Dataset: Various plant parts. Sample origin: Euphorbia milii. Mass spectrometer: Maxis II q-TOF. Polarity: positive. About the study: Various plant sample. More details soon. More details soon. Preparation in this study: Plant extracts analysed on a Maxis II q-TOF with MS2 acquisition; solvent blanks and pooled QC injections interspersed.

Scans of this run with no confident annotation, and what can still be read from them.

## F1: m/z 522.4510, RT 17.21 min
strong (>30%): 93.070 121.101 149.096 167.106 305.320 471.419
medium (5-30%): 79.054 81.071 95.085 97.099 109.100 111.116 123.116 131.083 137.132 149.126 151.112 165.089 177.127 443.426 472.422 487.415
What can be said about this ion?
Neutral losses: H2O + NH3 to 487.415. Candidate ion formulas, none certain: C32H60NO4+, score 0.74. If C32H60NO4+: fragment formulas: 167.106 C10H15O2+, 149.096 C10H13O+, 93.070 C7H9+.

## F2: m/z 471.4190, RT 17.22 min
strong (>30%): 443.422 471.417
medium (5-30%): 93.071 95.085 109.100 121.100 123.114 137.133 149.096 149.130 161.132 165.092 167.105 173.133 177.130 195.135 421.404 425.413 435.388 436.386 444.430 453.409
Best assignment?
Neutral losses: H2O to 453.409, CO to 443.422, CH2O2 to 425.413. Fragments with one fitting formula: 137.133 C10H17+, 93.071 C7H9+.

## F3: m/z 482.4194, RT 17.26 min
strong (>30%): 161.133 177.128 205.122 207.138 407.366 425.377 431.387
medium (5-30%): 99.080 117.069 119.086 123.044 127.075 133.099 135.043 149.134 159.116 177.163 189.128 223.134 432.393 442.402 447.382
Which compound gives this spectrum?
No confident match or formula.
